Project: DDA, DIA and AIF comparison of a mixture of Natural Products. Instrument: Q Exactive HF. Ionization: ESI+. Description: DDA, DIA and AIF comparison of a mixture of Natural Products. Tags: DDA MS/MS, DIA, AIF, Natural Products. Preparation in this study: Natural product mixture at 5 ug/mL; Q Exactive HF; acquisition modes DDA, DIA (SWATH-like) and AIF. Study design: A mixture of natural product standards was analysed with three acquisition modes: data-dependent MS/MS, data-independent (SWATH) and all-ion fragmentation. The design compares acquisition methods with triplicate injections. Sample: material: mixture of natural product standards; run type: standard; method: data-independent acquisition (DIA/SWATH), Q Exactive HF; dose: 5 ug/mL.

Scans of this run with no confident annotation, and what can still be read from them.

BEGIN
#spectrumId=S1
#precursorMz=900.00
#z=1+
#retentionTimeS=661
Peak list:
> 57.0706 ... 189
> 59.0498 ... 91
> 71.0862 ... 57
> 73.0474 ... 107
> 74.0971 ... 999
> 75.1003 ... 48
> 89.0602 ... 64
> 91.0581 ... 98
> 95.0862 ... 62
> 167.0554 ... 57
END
By mass alone: 95.0862 C7H11+, 89.0602 C4H9O2+, 74.0971 C4H12N+, 71.0862 C5H11+. Formula: undetermined. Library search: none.

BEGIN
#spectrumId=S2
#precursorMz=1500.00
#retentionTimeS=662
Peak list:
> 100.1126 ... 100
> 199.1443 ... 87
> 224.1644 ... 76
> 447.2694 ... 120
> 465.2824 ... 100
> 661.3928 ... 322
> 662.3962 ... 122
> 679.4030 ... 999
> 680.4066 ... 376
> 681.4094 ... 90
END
By mass alone: 100.1126 C6H14N+. Formula: undetermined. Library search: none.

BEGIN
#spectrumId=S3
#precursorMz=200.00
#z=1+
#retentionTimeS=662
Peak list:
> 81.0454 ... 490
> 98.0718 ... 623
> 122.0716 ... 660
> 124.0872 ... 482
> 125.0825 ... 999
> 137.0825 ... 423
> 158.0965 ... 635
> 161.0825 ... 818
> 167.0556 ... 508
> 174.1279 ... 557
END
Formula: undetermined. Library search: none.

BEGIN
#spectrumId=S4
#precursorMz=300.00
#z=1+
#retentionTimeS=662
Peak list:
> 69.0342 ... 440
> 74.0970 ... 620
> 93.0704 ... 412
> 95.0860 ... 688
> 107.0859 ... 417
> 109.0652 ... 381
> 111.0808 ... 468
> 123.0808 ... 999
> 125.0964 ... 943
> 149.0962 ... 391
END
By mass alone: 95.0860 C7H11+, 93.0704 C7H9+, 74.0970 C4H12N+. Formula: undetermined. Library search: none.

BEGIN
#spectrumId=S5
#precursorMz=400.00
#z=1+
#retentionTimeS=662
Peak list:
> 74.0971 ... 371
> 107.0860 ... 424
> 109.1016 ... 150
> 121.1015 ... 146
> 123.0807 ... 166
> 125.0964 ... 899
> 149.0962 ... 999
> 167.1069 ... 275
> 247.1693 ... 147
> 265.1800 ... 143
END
Likely siloxane background ion. A better scan would help confirm this. Confidence 0.93.

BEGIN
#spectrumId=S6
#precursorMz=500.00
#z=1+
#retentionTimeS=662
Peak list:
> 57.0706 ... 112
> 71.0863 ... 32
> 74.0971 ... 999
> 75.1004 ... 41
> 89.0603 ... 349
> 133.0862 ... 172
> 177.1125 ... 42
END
By mass alone: 133.0862 C6H13O3+, 89.0603 C4H9O2+, 74.0971 C4H12N+. Possible markers: 133.0862 (polyethylene glycol unit), 89.0603 (polyethylene glycol unit). Formula: undetermined. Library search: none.

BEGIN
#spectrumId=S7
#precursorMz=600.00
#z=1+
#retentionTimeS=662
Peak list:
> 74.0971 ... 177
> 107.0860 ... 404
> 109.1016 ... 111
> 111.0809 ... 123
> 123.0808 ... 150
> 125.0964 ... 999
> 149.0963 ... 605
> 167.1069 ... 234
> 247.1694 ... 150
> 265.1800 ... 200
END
Likely siloxane background ion. A better scan would help confirm this. Confidence 0.93.

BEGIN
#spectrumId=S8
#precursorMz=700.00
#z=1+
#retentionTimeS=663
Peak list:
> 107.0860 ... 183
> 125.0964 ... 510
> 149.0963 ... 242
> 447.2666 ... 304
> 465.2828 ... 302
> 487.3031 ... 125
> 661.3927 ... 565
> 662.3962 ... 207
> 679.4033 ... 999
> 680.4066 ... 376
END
By mass alone: 149.0963 C10H13O+, 125.0964 C8H13O+, 107.0860 C8H11+. Formula: undetermined. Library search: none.
